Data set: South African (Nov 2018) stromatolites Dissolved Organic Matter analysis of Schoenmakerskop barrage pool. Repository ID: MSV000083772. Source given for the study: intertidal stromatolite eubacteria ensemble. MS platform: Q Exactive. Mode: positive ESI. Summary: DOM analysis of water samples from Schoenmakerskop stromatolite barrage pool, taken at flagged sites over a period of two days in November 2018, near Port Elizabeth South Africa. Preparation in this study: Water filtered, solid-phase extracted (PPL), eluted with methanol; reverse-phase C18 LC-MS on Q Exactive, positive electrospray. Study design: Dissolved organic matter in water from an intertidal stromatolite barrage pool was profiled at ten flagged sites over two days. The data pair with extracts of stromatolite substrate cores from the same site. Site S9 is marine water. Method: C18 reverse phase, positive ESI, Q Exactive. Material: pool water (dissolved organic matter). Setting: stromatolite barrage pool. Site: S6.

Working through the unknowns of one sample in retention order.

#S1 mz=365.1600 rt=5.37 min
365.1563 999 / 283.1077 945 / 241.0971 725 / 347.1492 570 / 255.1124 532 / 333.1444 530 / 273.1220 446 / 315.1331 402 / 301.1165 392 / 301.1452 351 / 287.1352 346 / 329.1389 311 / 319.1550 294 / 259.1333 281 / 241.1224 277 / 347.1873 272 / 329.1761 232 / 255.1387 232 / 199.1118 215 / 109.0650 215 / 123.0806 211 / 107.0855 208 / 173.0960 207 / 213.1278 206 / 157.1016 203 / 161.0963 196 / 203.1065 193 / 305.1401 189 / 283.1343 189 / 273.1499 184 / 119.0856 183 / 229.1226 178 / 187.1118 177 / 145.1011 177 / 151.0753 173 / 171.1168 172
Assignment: Mass differences fit H2O to 347.1492, 2 H2O to 329.1389, CH2O2 to 319.1550, C6H10O5 to 203.1065. Low-mass fragments fit 171.1168 C13H15+, 157.1016 C12H13+, 151.0753 C9H11O2+, 145.1011 C11H13+, 119.0856 C9H11+, 109.0650 C7H9O+, 107.0855 C8H11+. Ranked ion formulas (unconfirmed): C16H27N2NaO4P+ (score 0.31, explains 71%). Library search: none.

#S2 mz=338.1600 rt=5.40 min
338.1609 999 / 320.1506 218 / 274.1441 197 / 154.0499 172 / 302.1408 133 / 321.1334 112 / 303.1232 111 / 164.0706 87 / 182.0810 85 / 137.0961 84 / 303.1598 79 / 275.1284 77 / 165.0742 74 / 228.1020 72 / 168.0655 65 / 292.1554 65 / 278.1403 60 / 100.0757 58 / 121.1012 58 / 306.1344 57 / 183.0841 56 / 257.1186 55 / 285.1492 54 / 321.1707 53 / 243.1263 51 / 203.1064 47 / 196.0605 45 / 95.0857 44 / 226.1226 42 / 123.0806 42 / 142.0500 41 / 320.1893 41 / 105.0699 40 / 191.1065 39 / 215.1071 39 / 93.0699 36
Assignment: Ion formula C17H24NO6+; adduct and structure open.
Peaks:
  93.0699 C7H9+
  95.0857 C7H11+
  100.0757 C5H10NO+
  105.0699 C8H9+
  137.0961 C9H13O+
  142.0500 C6H8NO3+
  154.0499 C7H8NO3+
  164.0706 C9H10NO2+
  168.0655 C8H10NO3+
  182.0810 C9H12NO3+
  191.1065 C12H15O2+
  196.0605 C9H10NO4+
  203.1064 C13H15O2+
  215.1071 C14H15O2+
  226.1226 C15H16NO+
  228.1020 C14H14NO2+
  243.1263 C15H17NO2+•
  274.1441 C16H20NO3+
  275.1284 C16H19O4+
  303.1232 C17H19O5+
  306.1344 C16H20NO5+
  321.1334 C17H21O6+
  338.1609 C17H24NO6+ (precursor)

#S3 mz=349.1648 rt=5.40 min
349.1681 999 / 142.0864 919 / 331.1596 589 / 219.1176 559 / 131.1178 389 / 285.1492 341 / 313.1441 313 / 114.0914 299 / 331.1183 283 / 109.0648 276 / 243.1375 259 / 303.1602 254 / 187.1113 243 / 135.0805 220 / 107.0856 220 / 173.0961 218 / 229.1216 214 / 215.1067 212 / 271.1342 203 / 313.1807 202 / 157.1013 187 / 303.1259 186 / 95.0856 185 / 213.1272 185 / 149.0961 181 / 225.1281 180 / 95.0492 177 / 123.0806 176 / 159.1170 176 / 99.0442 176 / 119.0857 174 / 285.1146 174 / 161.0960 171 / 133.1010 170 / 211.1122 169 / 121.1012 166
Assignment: Mass differences fit 2 H2O to 313.1441, CH2O2 to 303.1602, CH2O2 + H2O to 285.1492, C6H10O5 to 187.1113. Low-mass fragments fit 159.1170 C12H15+, 157.1013 C12H13+, 149.0961 C10H13O+, 142.0864 C7H12NO2+, 135.0805 C9H11O+, 131.1178 C6H15N2O+, 119.0857 C9H11+, 114.0914 C6H12NO+, 109.0648 C7H9O+, 107.0856 C8H11+, 99.0442 C5H7O2+, 95.0856 C7H11+, 95.0492 C6H7O+. Formula: undetermined. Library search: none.
